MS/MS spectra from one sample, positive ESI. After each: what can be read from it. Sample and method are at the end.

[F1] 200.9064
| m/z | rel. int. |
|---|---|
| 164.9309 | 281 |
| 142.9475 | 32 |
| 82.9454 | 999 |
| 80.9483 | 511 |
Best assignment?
Likely inorganic or metal-containing ion.

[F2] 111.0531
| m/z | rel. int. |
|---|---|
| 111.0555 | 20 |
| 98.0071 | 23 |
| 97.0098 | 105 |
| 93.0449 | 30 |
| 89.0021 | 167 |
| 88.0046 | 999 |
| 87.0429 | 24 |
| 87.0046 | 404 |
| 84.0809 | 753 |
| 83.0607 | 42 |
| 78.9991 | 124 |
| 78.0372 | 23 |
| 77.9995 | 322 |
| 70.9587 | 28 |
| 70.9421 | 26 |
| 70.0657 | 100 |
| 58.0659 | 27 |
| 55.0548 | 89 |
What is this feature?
Formula: undetermined. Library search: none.

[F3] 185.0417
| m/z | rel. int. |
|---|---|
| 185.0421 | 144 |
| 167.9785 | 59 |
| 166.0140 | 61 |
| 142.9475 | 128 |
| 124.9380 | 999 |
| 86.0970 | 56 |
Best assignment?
Tentative composition C12H9S+.

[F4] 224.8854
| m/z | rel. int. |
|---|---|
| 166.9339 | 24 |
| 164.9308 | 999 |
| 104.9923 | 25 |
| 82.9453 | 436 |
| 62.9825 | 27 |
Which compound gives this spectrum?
Likely inorganic or metal-containing ion.

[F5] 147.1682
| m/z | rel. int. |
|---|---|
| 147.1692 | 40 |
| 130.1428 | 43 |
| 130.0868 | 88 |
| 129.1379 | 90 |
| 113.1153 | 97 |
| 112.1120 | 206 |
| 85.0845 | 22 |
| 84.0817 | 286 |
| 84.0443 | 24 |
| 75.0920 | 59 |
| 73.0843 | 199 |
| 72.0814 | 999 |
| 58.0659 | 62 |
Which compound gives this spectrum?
Likely spermidine, NCCCCNCCCN (C7H19N3, [M+H]+). What was isolated is the M+1 isotope of that ion.

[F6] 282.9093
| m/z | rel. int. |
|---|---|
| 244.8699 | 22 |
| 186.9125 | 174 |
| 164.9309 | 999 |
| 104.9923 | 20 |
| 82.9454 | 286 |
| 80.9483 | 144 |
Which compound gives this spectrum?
Likely inorganic or metal-containing ion.

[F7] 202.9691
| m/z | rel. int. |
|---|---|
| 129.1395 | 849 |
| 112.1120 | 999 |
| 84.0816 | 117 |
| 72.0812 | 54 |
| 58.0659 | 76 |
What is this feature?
Formula: undetermined. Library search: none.

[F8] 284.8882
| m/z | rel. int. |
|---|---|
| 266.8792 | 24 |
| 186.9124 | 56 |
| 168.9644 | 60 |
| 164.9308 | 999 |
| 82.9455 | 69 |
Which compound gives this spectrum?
Likely inorganic or metal-containing ion.

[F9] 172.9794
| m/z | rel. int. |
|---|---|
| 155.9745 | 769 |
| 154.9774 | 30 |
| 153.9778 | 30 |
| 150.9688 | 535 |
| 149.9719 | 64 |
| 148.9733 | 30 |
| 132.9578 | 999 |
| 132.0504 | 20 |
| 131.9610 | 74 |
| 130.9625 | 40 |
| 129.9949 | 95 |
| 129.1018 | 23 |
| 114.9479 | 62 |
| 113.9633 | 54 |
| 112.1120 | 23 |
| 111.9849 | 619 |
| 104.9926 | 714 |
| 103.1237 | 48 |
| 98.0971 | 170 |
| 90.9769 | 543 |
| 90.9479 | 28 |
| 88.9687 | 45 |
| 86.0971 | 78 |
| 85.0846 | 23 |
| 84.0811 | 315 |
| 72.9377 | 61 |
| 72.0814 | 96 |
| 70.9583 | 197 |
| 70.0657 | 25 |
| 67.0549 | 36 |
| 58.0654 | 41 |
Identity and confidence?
Likely inorganic or metal-containing ion.

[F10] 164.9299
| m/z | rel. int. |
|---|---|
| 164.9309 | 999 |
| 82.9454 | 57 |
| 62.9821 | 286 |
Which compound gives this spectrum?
Likely inorganic or metal-containing ion. This scan alone may not settle the call.

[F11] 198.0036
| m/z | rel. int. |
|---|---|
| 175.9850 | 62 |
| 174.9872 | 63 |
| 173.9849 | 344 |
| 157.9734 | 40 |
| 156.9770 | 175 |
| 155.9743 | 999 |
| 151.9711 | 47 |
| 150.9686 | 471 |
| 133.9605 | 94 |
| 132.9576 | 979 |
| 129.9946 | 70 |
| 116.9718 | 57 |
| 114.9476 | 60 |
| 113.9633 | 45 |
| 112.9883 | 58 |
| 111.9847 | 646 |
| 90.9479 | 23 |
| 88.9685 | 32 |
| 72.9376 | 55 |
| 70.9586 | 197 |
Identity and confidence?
Likely inorganic or metal-containing ion.

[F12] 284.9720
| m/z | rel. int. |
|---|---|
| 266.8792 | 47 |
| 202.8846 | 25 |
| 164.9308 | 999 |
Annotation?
Likely inorganic or metal-containing ion.

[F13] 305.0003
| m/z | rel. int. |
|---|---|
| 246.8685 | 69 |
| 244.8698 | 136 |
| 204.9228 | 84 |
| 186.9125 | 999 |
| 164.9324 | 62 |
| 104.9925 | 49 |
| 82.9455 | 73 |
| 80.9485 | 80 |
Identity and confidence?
Likely inorganic or metal-containing ion.

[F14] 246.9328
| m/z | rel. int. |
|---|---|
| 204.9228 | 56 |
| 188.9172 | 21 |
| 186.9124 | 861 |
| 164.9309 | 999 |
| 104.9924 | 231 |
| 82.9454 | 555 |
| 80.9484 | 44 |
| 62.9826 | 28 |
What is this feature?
Likely inorganic or metal-containing ion.

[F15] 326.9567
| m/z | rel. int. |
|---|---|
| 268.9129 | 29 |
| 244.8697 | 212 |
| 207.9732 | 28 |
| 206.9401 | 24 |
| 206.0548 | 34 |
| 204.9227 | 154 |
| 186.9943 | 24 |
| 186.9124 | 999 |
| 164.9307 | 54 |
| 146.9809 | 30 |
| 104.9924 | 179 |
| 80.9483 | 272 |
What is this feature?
Likely inorganic or metal-containing ion.

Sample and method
Organism listed for the study: Rattus norvegicus
MS platform: Thermo Q Exactive HF-X Orbitrap
Method: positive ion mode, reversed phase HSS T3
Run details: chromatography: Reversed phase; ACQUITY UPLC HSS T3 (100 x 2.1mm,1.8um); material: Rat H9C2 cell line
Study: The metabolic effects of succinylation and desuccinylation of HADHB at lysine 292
